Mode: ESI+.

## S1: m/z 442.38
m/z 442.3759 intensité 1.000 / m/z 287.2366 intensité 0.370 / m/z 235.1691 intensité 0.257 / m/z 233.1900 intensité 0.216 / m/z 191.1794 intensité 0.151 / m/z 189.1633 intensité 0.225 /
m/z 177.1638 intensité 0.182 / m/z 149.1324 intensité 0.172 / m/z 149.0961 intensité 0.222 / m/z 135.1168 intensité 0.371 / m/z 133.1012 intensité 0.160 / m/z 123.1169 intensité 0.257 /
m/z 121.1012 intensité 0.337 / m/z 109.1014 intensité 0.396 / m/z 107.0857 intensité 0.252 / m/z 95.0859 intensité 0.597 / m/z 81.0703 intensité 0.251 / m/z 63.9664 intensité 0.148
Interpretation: By mass alone: 149.1324 C11H17+, 149.0961 C10H13O+, 123.1169 C9H15+, 109.1014 C8H13+, 107.0857 C8H11+, 95.0859 C7H11+, 81.0703 C6H9+. It comes off at 8.3 min.

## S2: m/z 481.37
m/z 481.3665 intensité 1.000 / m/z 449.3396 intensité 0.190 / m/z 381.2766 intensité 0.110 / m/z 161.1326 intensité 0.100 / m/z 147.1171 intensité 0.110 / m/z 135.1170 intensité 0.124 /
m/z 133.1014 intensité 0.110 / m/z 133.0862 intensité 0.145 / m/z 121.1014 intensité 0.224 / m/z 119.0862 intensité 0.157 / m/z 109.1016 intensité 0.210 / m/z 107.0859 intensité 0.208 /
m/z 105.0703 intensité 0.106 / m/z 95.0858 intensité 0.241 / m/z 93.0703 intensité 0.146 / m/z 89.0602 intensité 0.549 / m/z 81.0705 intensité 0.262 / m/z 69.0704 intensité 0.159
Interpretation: By mass alone: 161.1326 C12H17+, 147.1171 C11H15+, 119.0862 C9H11+, 109.1016 C8H13+, 107.0859 C8H11+, 105.0703 C8H9+, 95.0858 C7H11+, 93.0703 C7H9+, 89.0602 C4H9O2+, 81.0705 C6H9+, 69.0704 C5H9+. Often a marker: 89.0602 (polyethylene glycol unit); isomers are possible. It comes off at 8.2 min.

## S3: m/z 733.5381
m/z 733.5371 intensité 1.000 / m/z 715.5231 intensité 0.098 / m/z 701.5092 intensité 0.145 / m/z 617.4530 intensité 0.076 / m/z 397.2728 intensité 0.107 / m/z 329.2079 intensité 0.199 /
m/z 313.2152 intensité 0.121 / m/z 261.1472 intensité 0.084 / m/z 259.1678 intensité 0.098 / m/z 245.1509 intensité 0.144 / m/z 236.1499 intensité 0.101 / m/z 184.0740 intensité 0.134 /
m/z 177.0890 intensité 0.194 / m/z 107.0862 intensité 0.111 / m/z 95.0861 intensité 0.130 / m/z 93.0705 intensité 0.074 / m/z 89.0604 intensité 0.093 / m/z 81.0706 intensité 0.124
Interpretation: By mass alone: 107.0862 C8H11+, 95.0861 C7H11+, 93.0705 C7H9+, 89.0604 C4H9O2+, 81.0706 C6H9+. Often a marker: 89.0604 (polyethylene glycol unit); isomers are possible. It comes off at 8.3 min.

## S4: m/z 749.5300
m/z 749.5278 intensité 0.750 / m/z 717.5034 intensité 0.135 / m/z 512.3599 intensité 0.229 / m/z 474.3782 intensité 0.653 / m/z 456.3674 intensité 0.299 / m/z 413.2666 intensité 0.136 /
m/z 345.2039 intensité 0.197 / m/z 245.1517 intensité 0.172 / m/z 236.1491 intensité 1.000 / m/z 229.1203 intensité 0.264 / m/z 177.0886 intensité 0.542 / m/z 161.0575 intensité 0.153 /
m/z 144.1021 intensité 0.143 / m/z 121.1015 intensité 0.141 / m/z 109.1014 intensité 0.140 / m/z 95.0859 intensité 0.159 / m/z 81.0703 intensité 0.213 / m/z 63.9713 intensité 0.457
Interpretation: By mass alone: 144.1021 C7H14NO2+, 109.1014 C8H13+, 95.0859 C7H11+, 81.0703 C6H9+. It comes off at 8.3 min.

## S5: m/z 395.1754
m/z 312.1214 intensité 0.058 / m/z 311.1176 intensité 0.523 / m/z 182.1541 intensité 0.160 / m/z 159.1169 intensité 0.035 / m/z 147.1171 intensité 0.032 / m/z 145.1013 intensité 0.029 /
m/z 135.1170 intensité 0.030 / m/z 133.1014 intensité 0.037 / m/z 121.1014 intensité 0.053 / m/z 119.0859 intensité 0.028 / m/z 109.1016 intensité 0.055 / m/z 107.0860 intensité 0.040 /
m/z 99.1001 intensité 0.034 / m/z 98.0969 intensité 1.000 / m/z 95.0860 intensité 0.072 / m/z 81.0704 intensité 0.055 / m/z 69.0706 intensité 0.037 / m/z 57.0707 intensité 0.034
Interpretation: By mass alone: 109.1016 C8H13+, 98.0969 C6H12N+, 95.0860 C7H11+, 81.0704 C6H9+. It comes off at 8.2 min.

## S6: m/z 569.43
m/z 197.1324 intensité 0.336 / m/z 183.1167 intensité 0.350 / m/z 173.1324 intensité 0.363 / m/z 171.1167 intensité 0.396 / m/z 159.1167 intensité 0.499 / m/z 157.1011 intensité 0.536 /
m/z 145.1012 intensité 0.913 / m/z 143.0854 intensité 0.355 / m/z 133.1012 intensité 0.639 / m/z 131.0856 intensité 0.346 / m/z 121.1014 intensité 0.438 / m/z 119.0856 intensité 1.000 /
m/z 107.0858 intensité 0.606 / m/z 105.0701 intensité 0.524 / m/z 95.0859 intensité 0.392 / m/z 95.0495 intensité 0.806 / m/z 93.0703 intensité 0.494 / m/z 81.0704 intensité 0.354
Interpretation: By mass alone: 173.1324 C13H17+, 171.1167 C13H15+, 159.1167 C12H15+, 157.1011 C12H13+, 145.1012 C11H13+, 143.0854 C11H11+, 131.0856 C10H11+, 119.0856 C9H11+, 107.0858 C8H11+, 105.0701 C8H9+, 95.0859 C7H11+, 95.0495 C6H7O+, 93.0703 C7H9+, 81.0704 C6H9+. It comes off at 8.3 min.

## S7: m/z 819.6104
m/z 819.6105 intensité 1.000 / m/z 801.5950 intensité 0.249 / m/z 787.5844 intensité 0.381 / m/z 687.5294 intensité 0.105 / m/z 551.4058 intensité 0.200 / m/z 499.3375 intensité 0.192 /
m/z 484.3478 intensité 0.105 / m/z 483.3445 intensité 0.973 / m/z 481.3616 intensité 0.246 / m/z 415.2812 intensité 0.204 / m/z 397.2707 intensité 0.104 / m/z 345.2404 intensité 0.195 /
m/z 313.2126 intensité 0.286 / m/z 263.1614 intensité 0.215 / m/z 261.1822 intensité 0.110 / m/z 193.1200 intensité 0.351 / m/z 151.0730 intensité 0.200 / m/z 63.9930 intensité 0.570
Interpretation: Unassigned. It comes off at 8.3 min.

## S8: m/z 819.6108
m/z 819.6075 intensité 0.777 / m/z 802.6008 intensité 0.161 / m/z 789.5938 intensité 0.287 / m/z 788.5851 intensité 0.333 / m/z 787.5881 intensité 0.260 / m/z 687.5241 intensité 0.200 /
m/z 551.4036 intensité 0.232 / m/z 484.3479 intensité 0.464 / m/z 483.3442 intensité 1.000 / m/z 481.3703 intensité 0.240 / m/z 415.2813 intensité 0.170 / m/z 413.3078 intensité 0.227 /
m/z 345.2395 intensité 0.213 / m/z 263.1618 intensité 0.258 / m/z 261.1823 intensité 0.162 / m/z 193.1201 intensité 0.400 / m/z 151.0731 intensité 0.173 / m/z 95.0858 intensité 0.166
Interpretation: By mass alone: 95.0858 C7H11+. It comes off at 8.3 min.

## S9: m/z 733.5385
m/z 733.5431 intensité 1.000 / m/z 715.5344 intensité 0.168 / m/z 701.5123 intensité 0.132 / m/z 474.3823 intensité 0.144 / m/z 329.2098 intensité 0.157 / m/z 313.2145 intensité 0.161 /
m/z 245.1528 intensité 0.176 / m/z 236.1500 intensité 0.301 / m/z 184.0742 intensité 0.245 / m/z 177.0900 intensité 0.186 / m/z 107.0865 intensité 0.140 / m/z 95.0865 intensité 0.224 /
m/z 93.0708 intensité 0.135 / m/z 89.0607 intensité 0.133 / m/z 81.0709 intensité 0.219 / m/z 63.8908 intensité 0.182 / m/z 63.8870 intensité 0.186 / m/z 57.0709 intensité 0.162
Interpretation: Unassigned. It comes off at 8.2 min.

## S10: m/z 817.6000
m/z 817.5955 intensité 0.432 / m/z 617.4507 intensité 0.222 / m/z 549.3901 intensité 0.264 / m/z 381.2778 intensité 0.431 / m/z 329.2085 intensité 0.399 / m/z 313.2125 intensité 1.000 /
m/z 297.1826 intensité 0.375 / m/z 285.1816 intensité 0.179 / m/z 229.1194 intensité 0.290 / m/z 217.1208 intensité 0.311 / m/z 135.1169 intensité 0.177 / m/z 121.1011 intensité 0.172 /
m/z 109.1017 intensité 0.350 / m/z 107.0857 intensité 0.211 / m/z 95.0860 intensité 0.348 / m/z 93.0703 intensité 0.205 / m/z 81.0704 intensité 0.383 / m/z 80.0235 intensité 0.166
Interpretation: By mass alone: 109.1017 C8H13+, 107.0857 C8H11+, 95.0860 C7H11+, 93.0703 C7H9+, 81.0704 C6H9+. It comes off at 8.3 min.

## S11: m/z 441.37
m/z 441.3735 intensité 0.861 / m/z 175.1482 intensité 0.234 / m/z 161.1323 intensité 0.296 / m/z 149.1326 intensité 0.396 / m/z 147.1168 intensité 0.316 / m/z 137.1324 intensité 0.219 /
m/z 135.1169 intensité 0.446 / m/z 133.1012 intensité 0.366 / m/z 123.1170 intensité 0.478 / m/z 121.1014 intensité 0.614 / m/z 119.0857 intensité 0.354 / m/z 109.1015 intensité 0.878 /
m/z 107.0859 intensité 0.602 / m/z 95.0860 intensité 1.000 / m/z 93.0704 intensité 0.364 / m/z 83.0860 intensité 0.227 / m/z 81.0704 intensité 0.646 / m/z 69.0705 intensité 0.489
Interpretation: By mass alone: 161.1323 C12H17+, 149.1326 C11H17+, 147.1168 C11H15+, 137.1324 C10H17+, 123.1170 C9H15+, 119.0857 C9H11+, 109.1015 C8H13+, 107.0859 C8H11+, 95.0860 C7H11+, 93.0704 C7H9+, 83.0860 C6H11+, 81.0704 C6H9+, 69.0705 C5H9+. It comes off at 8.2 min.

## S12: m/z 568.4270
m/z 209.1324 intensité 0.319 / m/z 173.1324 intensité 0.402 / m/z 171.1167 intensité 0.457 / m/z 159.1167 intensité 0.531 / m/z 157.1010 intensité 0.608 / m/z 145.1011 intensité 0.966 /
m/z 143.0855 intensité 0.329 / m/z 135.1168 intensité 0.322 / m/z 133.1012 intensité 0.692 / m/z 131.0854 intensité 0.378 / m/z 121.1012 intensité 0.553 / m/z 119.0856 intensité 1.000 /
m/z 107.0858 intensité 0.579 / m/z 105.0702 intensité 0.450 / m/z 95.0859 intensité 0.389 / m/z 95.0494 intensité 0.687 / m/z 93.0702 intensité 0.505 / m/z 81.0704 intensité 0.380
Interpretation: By mass alone: 173.1324 C13H17+, 171.1167 C13H15+, 159.1167 C12H15+, 157.1010 C12H13+, 145.1011 C11H13+, 143.0855 C11H11+, 131.0854 C10H11+, 119.0856 C9H11+, 107.0858 C8H11+, 105.0702 C8H9+, 95.0859 C7H11+, 95.0494 C6H7O+, 93.0702 C7H9+, 81.0704 C6H9+. It comes off at 8.3 min.

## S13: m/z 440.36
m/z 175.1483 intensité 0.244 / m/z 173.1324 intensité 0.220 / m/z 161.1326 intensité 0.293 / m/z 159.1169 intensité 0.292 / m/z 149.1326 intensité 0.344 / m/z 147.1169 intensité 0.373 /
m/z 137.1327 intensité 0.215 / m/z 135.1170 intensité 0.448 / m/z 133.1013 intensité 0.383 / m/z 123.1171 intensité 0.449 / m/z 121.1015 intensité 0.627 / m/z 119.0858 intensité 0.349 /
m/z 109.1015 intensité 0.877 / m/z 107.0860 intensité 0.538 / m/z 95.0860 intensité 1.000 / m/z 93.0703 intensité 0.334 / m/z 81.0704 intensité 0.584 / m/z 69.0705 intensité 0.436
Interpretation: C30H47O2+; most likely C30H46O2 as [M+H]+. No structure assigned. What was isolated is the M+1 isotope of that ion. It comes off at 8.2 min.

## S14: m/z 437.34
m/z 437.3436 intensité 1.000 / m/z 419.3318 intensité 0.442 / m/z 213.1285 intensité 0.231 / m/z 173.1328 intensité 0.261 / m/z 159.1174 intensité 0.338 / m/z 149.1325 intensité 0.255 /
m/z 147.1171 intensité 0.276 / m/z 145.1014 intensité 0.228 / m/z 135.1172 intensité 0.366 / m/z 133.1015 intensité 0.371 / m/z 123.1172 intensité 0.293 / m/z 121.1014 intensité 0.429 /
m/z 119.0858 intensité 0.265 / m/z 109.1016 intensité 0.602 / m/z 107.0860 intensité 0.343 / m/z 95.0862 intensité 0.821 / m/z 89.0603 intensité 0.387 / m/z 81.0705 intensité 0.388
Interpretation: By mass alone: 173.1328 C13H17+, 159.1174 C12H15+, 149.1325 C11H17+, 147.1171 C11H15+, 145.1014 C11H13+, 123.1172 C9H15+, 119.0858 C9H11+, 109.1016 C8H13+, 107.0860 C8H11+, 95.0862 C7H11+, 89.0603 C4H9O2+, 81.0705 C6H9+. Often a marker: 89.0603 (polyethylene glycol unit); isomers are possible. It comes off at 8.3 min.

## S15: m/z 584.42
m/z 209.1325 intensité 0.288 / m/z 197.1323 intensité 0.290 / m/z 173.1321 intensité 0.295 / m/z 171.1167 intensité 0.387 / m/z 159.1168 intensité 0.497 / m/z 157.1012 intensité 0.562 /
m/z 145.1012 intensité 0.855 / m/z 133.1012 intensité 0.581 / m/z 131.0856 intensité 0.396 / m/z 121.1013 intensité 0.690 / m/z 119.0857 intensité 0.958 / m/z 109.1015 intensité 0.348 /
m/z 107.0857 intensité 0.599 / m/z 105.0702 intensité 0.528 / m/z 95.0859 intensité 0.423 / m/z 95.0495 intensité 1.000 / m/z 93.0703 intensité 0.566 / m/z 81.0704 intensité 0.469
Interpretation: By mass alone: 173.1321 C13H17+, 171.1167 C13H15+, 159.1168 C12H15+, 157.1012 C12H13+, 145.1012 C11H13+, 131.0856 C10H11+, 119.0857 C9H11+, 109.1015 C8H13+, 107.0857 C8H11+, 105.0702 C8H9+, 95.0859 C7H11+, 95.0495 C6H7O+, 93.0703 C7H9+, 81.0704 C6H9+. It comes off at 8.3 min.

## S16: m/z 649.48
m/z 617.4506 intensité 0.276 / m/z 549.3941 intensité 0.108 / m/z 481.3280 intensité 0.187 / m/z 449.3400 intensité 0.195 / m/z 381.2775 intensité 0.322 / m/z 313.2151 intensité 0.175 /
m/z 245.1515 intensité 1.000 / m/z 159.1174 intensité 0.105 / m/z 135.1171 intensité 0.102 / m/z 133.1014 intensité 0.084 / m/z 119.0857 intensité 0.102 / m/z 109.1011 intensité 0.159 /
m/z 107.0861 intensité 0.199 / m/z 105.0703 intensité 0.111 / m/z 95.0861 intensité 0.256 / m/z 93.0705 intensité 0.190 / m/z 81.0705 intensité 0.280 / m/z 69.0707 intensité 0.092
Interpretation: By mass alone: 159.1174 C12H15+, 119.0857 C9H11+, 109.1011 C8H13+, 107.0861 C8H11+, 105.0703 C8H9+, 95.0861 C7H11+, 93.0705 C7H9+, 81.0705 C6H9+. It comes off at 8.2 min.

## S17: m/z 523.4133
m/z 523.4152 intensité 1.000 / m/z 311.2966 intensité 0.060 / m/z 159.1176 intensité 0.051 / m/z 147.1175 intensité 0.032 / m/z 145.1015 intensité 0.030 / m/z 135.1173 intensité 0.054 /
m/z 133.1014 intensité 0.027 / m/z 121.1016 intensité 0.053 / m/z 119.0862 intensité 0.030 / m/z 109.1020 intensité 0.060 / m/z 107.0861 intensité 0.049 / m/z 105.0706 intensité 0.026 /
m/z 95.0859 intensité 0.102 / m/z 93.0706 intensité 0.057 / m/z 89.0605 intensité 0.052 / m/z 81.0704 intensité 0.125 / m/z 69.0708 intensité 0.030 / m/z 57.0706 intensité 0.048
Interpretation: By mass alone: 159.1176 C12H15+, 147.1175 C11H15+, 145.1015 C11H13+, 119.0862 C9H11+, 107.0861 C8H11+, 105.0706 C8H9+, 95.0859 C7H11+, 93.0706 C7H9+, 81.0704 C6H9+. It comes off at 8.2 min.

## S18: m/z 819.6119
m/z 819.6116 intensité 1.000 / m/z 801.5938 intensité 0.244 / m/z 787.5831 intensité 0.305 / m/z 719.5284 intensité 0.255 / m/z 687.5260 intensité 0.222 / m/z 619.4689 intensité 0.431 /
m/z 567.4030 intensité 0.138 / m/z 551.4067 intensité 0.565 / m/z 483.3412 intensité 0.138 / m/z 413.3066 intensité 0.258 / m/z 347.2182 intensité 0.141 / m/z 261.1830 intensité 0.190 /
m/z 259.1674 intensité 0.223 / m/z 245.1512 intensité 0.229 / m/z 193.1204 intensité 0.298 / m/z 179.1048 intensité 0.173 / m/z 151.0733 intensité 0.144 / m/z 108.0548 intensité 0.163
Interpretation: No confident match or formula. It comes off at 8.2 min.

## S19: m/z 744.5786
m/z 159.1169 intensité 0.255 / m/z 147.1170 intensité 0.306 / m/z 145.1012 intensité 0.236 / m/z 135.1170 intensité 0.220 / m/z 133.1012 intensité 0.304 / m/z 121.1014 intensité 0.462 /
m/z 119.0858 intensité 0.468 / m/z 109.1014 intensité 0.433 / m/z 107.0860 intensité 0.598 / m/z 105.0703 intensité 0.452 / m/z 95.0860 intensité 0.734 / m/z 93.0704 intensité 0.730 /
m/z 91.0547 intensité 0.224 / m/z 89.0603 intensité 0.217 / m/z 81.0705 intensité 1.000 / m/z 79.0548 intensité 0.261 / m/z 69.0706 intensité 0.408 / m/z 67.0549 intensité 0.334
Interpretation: By mass alone: 159.1169 C12H15+, 147.1170 C11H15+, 145.1012 C11H13+, 119.0858 C9H11+, 109.1014 C8H13+, 107.0860 C8H11+, 105.0703 C8H9+, 95.0860 C7H11+, 93.0704 C7H9+, 91.0547 C7H7+, 89.0603 C4H9O2+, 81.0705 C6H9+, 79.0548 C6H7+, 69.0706 C5H9+, 67.0549 C5H7+. Often a marker: 91.0547 (benzyl or tropylium), 89.0603 (polyethylene glycol unit); isomers are possible. It comes off at 8.2 min.

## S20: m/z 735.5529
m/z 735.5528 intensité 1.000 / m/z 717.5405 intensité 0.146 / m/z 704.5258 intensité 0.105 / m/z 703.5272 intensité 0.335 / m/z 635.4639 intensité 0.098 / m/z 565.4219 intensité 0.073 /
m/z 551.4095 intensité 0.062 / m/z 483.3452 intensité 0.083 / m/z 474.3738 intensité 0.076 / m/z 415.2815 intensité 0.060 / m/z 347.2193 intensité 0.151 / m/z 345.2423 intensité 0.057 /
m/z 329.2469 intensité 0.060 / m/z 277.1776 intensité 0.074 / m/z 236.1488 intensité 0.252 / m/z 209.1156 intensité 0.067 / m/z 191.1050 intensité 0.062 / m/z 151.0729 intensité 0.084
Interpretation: Unknown. It comes off at 8.3 min.

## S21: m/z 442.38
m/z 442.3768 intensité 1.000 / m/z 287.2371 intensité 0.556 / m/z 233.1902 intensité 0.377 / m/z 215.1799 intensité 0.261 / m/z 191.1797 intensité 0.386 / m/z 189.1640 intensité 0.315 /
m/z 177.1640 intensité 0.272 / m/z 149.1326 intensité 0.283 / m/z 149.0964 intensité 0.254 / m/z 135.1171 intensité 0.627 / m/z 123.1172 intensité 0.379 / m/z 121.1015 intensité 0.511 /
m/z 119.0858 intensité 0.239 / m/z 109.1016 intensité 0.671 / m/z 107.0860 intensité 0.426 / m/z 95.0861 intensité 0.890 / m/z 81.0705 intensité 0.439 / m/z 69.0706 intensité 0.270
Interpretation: By mass alone: 149.1326 C11H17+, 149.0964 C10H13O+, 123.1172 C9H15+, 119.0858 C9H11+, 109.1016 C8H13+, 107.0860 C8H11+, 95.0861 C7H11+, 81.0705 C6H9+, 69.0706 C5H9+. It comes off at 8.2 min.

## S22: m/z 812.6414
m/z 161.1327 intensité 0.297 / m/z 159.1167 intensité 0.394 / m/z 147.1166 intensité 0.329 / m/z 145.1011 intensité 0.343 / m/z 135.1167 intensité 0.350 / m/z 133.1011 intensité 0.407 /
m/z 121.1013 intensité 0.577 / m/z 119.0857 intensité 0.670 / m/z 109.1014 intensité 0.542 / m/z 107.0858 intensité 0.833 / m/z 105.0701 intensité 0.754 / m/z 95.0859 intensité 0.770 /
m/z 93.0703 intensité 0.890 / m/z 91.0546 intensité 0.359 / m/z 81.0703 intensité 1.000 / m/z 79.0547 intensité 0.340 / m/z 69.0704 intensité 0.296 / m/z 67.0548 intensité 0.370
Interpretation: By mass alone: 161.1327 C12H17+, 159.1167 C12H15+, 147.1166 C11H15+, 145.1011 C11H13+, 119.0857 C9H11+, 109.1014 C8H13+, 107.0858 C8H11+, 105.0701 C8H9+, 95.0859 C7H11+, 93.0703 C7H9+, 91.0546 C7H7+, 81.0703 C6H9+, 79.0547 C6H7+, 69.0704 C5H9+, 67.0548 C5H7+. Often a marker: 91.0546 (benzyl or tropylium); isomers are possible. It comes off at 8.3 min.

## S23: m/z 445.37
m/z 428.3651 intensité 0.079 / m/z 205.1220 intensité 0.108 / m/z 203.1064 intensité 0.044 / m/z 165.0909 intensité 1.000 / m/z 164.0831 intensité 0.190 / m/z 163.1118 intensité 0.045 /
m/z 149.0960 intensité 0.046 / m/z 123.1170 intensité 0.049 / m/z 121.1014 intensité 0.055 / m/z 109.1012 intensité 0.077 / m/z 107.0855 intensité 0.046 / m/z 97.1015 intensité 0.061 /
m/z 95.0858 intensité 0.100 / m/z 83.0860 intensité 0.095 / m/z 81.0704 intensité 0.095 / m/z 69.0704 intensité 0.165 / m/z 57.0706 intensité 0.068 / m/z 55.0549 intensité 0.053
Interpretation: By mass alone: 109.1012 C8H13+, 97.1015 C7H13+, 95.0858 C7H11+, 83.0860 C6H11+, 81.0704 C6H9+, 69.0704 C5H9+. It comes off at 8.2 min.

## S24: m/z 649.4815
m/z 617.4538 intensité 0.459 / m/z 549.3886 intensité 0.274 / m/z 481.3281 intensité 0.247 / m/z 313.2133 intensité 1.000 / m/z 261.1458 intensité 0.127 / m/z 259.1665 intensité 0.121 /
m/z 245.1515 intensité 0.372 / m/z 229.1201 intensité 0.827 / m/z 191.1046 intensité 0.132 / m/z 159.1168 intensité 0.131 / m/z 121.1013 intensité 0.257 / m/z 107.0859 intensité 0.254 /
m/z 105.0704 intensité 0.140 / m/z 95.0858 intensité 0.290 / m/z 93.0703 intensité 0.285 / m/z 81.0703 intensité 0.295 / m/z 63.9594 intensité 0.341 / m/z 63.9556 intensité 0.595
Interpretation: By mass alone: 159.1168 C12H15+, 107.0859 C8H11+, 105.0704 C8H9+, 95.0858 C7H11+, 93.0703 C7H9+, 81.0703 C6H9+. It comes off at 8.2 min.

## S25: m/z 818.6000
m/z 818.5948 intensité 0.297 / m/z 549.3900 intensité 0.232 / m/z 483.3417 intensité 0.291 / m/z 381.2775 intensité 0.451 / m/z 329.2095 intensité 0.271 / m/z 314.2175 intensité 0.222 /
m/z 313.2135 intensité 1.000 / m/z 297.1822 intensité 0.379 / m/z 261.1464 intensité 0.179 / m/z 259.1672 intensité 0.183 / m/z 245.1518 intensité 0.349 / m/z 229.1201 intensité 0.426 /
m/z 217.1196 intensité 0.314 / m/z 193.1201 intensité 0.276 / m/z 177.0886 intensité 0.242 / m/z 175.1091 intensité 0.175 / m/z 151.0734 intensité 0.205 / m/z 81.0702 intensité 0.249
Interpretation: By mass alone: 81.0702 C6H9+. It comes off at 8.3 min.

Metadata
Source: Euphorbiaceae
Instrument: Q-Exactive Plus
Preparation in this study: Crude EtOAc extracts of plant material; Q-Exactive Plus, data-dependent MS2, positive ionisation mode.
Extract: ethyl acetate
Method: Q-Exactive Plus, ddMS2, positive mode
Material: plant crude extract
Setting: New Caledonia
Study: New Caledonian Euphorbiaceae part1
